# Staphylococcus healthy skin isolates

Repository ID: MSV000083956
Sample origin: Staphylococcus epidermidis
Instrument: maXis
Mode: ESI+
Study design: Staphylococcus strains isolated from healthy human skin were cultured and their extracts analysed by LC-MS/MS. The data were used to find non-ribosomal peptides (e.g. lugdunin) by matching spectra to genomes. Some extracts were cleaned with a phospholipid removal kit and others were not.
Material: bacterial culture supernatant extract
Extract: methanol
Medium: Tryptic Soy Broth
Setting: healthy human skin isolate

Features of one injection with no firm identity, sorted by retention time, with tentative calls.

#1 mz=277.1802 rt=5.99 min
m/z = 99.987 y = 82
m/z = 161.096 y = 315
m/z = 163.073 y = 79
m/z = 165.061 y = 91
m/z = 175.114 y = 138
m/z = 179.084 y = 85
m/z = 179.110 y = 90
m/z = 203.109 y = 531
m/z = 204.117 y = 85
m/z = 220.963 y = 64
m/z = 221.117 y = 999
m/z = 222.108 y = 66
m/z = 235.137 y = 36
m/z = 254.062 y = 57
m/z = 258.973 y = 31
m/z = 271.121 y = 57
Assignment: The ion is C17H25O3+. A better scan would help confirm this.
Annotated peaks: 161.096 C11H13O+ | 163.073 C10H11O2+ | 179.084 C14H11+ | 221.117 C13H17O3+

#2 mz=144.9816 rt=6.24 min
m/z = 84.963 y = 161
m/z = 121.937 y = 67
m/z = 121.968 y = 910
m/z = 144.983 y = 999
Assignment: Tentative composition C5H2N2NaS+. A better scan would help confirm this. Much of the strong signal is not assigned to this ion.

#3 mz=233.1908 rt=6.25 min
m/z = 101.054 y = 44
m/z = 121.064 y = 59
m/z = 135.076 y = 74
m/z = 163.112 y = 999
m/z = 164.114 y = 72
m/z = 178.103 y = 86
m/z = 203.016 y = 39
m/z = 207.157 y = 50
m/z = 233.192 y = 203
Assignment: Tentative composition C16H25O+. A better scan would help confirm this.
Chance of each structure for C16H24O [M+H]+: 0.10 5-methoxy-1,1,4,4,7-pentamethyl-2,3-dihydronaphthalene, COc1cc(C)cc2c1C(C)(C)CCC2(C)C | 0.04 6-methoxy-1,1,4,4,7-pentamethyl-2,3-dihydronaphthalene, COc1cc2c(cc1C)C(C)(C)CCC2(C)C | 0.86 not listed
Annotated peaks: 121.064 C8H9O+ | 163.112 C11H15O+ | 233.192 C16H25O+ precursor

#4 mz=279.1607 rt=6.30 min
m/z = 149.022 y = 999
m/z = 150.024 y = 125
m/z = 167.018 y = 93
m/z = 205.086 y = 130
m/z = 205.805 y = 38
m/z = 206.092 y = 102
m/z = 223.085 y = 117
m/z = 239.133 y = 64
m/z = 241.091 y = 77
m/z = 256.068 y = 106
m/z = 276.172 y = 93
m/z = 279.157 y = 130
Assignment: Tentatively Dibutyl phthalate, CCCCOC(=O)c1ccccc1C(=O)OCCCC or a related isomer (C16H22O4, [M+H]+). Likely class: Benzene and substituted derivatives.
Chance of each structure for C16H22O4 [M+H]+: 0.52 Dibutyl phthalate, CCCCOC(=O)c1ccccc1C(=O)OCCCC | 0.06 Butyl isobutyl phthalate, CCCCOC(=O)c1ccccc1C(=O)OCC(C)C | 0.42 not listed
Annotated peaks: 149.022 C8H5O3+ | 205.086 C12H13O3+ | 279.157 C16H23O4+ precursor

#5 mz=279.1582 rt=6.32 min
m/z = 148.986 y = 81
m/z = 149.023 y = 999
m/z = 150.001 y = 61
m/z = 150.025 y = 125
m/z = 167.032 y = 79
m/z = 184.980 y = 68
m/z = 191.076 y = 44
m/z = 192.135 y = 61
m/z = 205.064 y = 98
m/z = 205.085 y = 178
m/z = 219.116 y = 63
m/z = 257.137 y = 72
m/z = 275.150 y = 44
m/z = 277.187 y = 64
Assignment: Tentatively Dibutyl phthalate, CCCCOC(=O)c1ccccc1C(=O)OCCCC or a related isomer (C16H22O4, [M+H]+). Likely class: Benzene and substituted derivatives.
Chance of each structure for C16H22O4 [M+H]+: 0.29 Dibutyl phthalate, CCCCOC(=O)c1ccccc1C(=O)OCCCC | 0.06 Diisobutyl phthalate, CC(C)COC(=O)c1ccccc1C(=O)OCC(C)C | 0.03 Octyl hydrogen phthalate, CCCCCCCCOC(=O)c1ccccc1C(=O)O | 0.03 Butyl isobutyl phthalate, CCCCOC(=O)c1ccccc1C(=O)OCC(C)C | 0.59 not listed
Annotated peaks: 149.023 C8H5O3+ | 167.032 C8H7O4+ | 205.085 C12H13O3+

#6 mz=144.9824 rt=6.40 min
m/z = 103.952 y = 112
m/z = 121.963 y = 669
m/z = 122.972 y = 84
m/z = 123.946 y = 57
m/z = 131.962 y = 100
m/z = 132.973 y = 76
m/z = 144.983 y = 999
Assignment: The ion is C5H2N2NaS+. A better scan would help confirm this.

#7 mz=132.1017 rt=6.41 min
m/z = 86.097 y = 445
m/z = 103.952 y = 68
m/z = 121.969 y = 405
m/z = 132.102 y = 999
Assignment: Ion C6H14NO2+, likely [M+H]+ of C6H13NO2; structure open.

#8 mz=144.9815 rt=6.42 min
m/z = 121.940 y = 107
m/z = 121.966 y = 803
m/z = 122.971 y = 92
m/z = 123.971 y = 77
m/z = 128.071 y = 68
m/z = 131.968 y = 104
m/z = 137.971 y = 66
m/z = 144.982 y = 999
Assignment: Reads as inorganic or metal-containing ion.
